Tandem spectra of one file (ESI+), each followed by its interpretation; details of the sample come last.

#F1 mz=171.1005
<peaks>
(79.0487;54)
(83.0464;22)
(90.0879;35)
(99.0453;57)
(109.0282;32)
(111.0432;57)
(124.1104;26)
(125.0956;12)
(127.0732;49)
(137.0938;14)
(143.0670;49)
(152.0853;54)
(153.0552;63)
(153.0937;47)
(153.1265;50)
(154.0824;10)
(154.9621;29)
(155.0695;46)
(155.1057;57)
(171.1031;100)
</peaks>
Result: Mass differences fit CH2O2 to 125.0956. Observed at 1.1 min.

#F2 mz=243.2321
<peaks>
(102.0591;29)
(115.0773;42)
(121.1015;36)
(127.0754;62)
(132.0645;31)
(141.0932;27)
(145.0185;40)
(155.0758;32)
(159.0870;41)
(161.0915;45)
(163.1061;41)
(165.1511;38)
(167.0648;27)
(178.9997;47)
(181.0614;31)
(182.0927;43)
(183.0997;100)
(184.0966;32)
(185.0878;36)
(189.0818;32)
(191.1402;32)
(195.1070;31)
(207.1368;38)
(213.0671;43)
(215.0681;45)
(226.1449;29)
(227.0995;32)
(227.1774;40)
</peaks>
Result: Ion formula probably C15H31O2+. Some main peaks are unassigned, so the spectrum may be mixed. Observed at 1.3 min.

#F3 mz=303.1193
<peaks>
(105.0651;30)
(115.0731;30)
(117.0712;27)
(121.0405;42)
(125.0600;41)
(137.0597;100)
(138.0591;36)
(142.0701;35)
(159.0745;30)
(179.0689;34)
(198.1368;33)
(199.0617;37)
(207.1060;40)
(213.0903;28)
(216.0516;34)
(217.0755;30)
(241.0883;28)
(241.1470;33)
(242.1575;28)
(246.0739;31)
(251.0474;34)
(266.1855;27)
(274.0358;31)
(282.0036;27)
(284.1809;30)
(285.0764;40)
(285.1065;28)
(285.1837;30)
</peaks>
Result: Fragments with one fitting formula: 125.0600 C7H9O2+, 105.0651 C3H9N2O2+. Observed at 1.3 min.

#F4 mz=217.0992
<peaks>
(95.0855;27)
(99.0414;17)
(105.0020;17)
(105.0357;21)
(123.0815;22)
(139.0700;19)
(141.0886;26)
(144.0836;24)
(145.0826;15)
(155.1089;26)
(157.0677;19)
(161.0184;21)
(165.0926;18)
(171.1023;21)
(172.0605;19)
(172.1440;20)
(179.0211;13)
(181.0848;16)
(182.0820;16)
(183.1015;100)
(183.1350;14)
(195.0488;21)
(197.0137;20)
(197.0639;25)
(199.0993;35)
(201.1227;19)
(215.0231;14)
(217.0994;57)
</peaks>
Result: Fragments with one fitting formula: 95.0855 C7H11+. Observed at 1.7 min.

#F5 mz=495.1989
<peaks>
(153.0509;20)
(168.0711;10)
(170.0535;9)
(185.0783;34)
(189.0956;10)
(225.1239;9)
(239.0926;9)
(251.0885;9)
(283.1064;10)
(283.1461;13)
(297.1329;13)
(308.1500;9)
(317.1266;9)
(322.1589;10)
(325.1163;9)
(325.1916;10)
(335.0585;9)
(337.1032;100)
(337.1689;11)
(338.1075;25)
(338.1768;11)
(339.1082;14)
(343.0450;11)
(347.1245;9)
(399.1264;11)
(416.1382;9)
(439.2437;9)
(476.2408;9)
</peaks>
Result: Unassigned. Observed at 1.7 min.

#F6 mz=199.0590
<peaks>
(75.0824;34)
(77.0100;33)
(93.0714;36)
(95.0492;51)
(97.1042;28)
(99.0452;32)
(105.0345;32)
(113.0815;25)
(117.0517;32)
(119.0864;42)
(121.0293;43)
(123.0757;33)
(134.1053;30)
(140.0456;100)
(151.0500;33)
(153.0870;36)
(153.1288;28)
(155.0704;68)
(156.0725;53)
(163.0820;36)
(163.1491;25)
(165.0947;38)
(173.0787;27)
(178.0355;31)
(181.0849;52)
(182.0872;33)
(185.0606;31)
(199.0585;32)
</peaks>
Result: Mass differences fit HCl to 163.0820. Observed at 1.8 min.

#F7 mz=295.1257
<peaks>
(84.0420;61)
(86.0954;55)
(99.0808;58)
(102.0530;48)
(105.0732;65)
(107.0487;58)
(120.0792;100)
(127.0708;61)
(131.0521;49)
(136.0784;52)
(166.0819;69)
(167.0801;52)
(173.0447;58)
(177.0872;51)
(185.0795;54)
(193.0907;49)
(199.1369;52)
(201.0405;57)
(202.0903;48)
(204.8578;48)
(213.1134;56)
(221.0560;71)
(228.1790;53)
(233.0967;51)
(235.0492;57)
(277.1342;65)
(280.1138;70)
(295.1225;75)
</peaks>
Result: Mass differences fit C5H7NO3 to 166.0819. Fragments with one fitting formula: 99.0808 C6H11O+, 86.0954 C5H12N+. Observed at 1.8 min.

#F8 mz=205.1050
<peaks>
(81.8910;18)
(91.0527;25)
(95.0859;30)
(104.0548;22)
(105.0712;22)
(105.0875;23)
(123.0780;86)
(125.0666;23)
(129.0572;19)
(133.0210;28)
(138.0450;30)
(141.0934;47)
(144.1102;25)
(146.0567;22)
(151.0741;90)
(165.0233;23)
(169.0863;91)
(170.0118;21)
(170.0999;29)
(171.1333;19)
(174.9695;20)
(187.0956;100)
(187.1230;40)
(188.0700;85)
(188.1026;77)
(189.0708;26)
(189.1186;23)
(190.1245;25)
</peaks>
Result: Mass differences fit 3 H2O to 151.0741. Fragments with one fitting formula: 95.0859 C7H11+. Observed at 2.0 min.

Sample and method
Organism or sample type: Homo sapiens
Mass spectrometer: maXis
Preparation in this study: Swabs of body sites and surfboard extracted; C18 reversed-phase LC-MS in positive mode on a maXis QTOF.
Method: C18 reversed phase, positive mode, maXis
Material: skin swab: Ear
Dataset: Surferbiome Ireland
Tags: surfer, american gut
Accession: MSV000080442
